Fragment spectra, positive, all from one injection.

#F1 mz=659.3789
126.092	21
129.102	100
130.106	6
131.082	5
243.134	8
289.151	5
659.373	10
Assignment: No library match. No formula scored well. Fragments with one fitting formula: 131.082 C5H11N2O2+, 129.102 C6H13N2O+, 126.092 C7H12NO+. Eluted at 1.6 min.

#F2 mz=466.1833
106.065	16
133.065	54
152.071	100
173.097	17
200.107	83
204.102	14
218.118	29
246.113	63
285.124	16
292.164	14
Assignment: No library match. Tentative formulas, best first: C22H32N3O4S2+ (score 0.12, explains 100%); C24H29NNaO7+ (score 0.09, explains 100%). Fragments with one fitting formula: 152.071 C8H10NO2+, 106.065 C7H8N+. Eluted at 1.7 min.

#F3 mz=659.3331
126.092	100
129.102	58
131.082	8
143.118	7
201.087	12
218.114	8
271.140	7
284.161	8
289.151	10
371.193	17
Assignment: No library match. No formula scored well. Fragments with one fitting formula: 143.118 C7H15N2O+, 131.082 C5H11N2O2+, 129.102 C6H13N2O+, 126.092 C7H12NO+. Eluted at 1.5 min.

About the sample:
Organism: Streptomyces sp.
Acquired on: Q Exactive
Run details: extract: methanol; time: 14 days; material: culture extract; method: C18 reversed phase, positive mode DDA, Q Exactive; medium: ISP-2 agar
Study: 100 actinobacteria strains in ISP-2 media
